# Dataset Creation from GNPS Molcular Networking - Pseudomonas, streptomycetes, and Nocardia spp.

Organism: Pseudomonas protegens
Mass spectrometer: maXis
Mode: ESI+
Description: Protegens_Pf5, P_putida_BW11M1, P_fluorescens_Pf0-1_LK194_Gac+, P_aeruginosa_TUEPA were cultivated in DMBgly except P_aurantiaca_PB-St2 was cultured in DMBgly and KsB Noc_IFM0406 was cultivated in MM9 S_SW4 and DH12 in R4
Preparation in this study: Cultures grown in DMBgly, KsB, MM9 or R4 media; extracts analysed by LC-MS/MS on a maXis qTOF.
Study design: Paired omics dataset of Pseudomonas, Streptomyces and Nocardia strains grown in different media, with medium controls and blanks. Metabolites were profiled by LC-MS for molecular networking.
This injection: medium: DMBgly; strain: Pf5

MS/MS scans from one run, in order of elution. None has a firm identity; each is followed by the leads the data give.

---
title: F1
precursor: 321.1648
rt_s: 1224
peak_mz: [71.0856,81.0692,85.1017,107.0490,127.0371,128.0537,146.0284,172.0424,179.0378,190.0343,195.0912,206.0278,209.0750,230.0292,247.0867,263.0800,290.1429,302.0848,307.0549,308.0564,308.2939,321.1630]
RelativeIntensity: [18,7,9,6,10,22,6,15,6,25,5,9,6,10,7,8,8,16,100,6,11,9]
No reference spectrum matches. No formula scored well. Fragments with one fitting formula: 107.0490 C7H7O+, 85.1017 C6H13+, 71.0856 C5H11+.

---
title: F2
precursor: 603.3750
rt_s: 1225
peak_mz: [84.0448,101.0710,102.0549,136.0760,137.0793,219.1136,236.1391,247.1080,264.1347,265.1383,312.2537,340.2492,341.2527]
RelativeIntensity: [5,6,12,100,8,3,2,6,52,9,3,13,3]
ion: ["C4H6NO+","C4H9N2O+","C4H8NO2+","C8H10NO+",null,null,null,"C13H15N2O3+","C13H18N3O3+",null,null,"C19H34NO4+",null]
Best ion formula, uncertain: C32H51N4O7+.

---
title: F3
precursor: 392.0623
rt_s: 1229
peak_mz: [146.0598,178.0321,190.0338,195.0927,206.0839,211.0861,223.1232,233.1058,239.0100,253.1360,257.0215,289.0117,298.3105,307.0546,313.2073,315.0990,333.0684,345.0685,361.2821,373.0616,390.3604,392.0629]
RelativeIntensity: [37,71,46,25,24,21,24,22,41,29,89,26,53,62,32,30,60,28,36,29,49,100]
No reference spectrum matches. Formula candidates: C16H17F2KN3O2S+ (score 0.49, explains 66%).

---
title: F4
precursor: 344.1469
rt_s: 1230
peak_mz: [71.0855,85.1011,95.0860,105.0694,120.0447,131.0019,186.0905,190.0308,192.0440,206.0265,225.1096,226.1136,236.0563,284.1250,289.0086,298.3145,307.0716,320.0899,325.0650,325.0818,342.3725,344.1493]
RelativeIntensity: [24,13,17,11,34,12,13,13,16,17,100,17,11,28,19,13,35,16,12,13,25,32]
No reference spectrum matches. No formula scored well. Fragments with one fitting formula: 105.0694 C8H9+, 95.0860 C7H11+, 85.1011 C6H13+, 71.0855 C5H11+.

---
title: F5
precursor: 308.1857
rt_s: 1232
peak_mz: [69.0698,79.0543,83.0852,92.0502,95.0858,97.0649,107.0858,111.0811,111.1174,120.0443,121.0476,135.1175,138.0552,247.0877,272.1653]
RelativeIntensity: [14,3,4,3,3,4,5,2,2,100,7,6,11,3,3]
ion: ["C5H9+",null,null,null,null,null,"C8H11+",null,null,"C7H6NO+",null,"C10H15+","C7H8NO2+",null,null]
Best ion formula, uncertain: C17H26NO4+.

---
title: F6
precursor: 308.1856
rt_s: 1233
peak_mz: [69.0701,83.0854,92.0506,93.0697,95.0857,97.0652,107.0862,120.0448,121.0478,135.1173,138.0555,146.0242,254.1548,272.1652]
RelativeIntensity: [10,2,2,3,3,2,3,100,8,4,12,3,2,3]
ion: ["C5H9+",null,null,null,null,null,null,"C7H6NO+",null,"C10H15+","C7H8NO2+",null,null,null]
Best ion formula, uncertain: C17H26NO4+.

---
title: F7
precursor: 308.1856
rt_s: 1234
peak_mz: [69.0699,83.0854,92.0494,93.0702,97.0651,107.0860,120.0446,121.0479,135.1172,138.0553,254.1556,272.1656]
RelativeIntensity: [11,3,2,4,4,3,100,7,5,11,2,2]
ion: ["C5H9+",null,null,null,null,null,"C7H6NO+",null,"C10H15+","C7H8NO2+",null,null]
Best ion formula, uncertain: C17H26NO4+.

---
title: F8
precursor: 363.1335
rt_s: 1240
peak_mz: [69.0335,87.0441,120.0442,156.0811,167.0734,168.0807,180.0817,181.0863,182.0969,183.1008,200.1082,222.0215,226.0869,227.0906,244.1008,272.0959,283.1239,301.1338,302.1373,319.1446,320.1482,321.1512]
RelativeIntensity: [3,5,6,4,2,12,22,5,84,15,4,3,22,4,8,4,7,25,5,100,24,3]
ion: [null,"C4H7O2+","C7H6NO+","C11H10N+",null,"C12H10N+","C13H10N+",null,"C13H12N+",null,"C13H14NO+",null,"C14H12NO2+",null,null,null,"C20H15N2+ (loss of CH4O4)","C20H17N2O+ (loss of CH2O3)",null,"C20H19N2O2+ (loss of CO2)",null,null]
C21H19N2O4+; most likely C21H18N2O4 as [M+H]+. No structure assigned.

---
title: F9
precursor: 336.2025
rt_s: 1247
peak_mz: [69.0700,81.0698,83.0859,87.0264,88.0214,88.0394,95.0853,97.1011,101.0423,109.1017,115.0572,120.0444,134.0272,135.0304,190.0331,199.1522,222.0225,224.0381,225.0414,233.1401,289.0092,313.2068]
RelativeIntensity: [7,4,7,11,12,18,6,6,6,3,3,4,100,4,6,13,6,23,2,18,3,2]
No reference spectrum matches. No formula scored well. Fragments with one fitting formula: 97.1011 C7H13+, 95.0853 C7H11+, 88.0394 C3H6NO2+, 83.0859 C6H11+, 69.0700 C5H9+.

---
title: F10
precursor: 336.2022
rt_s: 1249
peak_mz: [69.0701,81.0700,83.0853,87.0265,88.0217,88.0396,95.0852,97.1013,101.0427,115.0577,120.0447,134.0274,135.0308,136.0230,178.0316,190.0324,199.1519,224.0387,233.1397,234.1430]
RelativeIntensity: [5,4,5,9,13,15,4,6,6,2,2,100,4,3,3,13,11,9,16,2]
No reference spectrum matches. No formula scored well. Fragments with one fitting formula: 97.1013 C7H13+, 88.0396 C3H6NO2+.

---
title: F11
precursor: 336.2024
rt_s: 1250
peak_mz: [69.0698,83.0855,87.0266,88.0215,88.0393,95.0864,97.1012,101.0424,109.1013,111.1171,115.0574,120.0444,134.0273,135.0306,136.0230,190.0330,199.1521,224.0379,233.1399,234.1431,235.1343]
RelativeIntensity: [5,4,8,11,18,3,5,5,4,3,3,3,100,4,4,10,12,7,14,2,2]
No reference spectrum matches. Formula candidates: C16H34NO2S2+ (score 0.12, explains 81%). Fragments with one fitting formula: 88.0393 C3H6NO2+, 69.0698 C5H9+.

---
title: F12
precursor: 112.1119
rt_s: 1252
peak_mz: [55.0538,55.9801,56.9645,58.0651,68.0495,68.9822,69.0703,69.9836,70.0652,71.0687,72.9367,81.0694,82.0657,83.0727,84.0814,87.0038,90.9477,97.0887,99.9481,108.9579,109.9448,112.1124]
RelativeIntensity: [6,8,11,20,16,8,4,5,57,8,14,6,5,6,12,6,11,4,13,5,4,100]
ion: ["C4H7+ (loss of C3H7N)",null,null,"C3H8N+ (loss of C4H6)","C4H6N+ (loss of C3H8)",null,"C5H9+ (loss of C2H5N)",null,"C4H8N+ (loss of C3H6)",null,null,"C6H9+ (loss of CH5N)","C5H8N+ (loss of C2H6)",null,"C5H10N+ (loss of C2H4)",null,null,null,null,null,null,"precursor"]
C7H14N+; most likely C7H13N as [M+H]+. No structure assigned.

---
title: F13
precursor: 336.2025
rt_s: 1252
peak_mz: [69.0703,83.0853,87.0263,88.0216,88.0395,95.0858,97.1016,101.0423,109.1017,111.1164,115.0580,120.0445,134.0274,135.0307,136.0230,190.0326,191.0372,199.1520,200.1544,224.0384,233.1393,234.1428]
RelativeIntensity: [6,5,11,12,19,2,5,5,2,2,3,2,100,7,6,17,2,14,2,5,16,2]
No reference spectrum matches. No formula scored well. Fragments with one fitting formula: 97.1016 C7H13+, 88.0395 C3H6NO2+, 69.0703 C5H9+.

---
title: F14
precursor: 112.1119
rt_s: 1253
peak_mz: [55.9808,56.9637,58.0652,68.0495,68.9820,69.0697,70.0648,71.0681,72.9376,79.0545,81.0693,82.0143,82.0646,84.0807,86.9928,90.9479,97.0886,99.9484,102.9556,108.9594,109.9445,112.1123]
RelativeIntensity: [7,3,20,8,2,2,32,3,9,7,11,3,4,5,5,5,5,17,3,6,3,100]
ion: [null,null,"C3H8N+ (loss of C4H6)","C4H6N+ (loss of C3H8)",null,"C5H9+ (loss of C2H5N)","C4H8N+ (loss of C3H6)",null,null,null,"C6H9+ (loss of CH5N)",null,"C5H8N+ (loss of C2H6)","C5H10N+ (loss of C2H4)",null,null,null,null,null,null,null,"precursor"]
C7H14N+; most likely C7H13N as [M+H]+. No structure assigned.

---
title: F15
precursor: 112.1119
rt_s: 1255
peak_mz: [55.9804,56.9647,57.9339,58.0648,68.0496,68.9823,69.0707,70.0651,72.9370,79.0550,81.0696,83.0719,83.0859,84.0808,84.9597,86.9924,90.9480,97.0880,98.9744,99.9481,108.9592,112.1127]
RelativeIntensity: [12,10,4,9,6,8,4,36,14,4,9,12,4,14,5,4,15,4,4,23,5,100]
C7H14N+; most likely C7H13N as [M+H]+. No structure assigned.

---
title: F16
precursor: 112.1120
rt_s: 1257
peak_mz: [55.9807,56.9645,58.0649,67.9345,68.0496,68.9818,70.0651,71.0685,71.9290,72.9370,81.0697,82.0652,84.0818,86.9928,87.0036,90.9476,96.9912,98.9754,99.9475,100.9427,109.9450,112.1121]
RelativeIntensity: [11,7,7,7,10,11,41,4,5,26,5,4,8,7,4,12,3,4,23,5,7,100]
C7H14N+; most likely C7H13N as [M+H]+. No structure assigned.

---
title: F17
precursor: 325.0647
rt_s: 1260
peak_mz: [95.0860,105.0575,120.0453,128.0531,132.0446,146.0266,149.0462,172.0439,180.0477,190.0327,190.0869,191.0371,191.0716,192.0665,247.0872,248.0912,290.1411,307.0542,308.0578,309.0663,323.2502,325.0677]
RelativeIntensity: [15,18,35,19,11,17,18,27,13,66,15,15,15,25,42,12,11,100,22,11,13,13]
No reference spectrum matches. No formula scored well. Precursor loses H2O to 307.0542. Fragments with one fitting formula: 149.0462 C6H5N4O+, 95.0860 C7H11+.

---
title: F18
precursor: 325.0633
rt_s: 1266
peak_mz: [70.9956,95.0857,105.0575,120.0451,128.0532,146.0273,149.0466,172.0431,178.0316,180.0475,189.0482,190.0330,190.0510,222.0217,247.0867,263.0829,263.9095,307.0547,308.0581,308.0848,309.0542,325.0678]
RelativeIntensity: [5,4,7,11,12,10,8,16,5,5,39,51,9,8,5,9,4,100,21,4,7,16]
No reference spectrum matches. Formula candidates: C17H13N2O3S+ (score 0.86, explains 76%). If right, neutral C17H12N2O3S, [M+H]+. Assuming C17H13N2O3S+: fragment formulas: 307.0547 C17H11N2O2S+, 263.0829 C16H11N2O2+, 247.0867 C16H11N2O+, 222.0217 C10H8NO3S+, 190.0330 C10H8NOS+, 189.0482 C10H9N2S+, 178.0316 C9H8NOS+, 120.0451 C7H6NO+, 70.9956 C3H3S+. Precursor loses H2O to 307.0547.

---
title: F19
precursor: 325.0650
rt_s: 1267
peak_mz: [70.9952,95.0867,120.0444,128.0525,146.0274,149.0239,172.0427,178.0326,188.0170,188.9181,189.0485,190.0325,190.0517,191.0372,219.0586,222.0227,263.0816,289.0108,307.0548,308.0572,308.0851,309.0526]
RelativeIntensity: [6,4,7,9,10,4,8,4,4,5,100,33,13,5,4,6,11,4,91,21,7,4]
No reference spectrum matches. Formula candidates: C14H14FN2O4S+ (score 0.08, explains 73%). Precursor loses H2O to 307.0548.

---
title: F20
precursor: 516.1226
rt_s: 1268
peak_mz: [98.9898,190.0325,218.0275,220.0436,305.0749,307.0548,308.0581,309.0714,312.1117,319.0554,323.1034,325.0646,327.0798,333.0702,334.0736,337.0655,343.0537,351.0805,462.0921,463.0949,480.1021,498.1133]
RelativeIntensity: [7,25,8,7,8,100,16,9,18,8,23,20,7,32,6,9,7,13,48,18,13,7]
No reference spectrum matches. No formula scored well. Precursor loses 2 H2O to 480.1021, 3 H2O to 462.0921.

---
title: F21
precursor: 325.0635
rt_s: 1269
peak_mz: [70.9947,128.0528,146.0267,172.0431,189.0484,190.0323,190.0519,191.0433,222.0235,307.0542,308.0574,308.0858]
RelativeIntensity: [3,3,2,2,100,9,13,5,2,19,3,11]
ion: [null,null,null,null,"C10H9N2S+","C10H8NOS+",null,null,null,"C17H11N2O2S+ (loss of H2O)",null,null]
Best ion formula, uncertain: C17H13N2O3S+. This spectrum alone may not be enough to confirm it.

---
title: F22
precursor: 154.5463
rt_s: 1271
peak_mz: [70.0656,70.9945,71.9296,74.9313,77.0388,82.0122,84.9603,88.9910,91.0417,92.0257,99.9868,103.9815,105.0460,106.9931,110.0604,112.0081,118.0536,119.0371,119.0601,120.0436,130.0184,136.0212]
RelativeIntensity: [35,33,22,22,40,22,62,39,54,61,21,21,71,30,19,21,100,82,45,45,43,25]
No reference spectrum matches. No formula scored well.
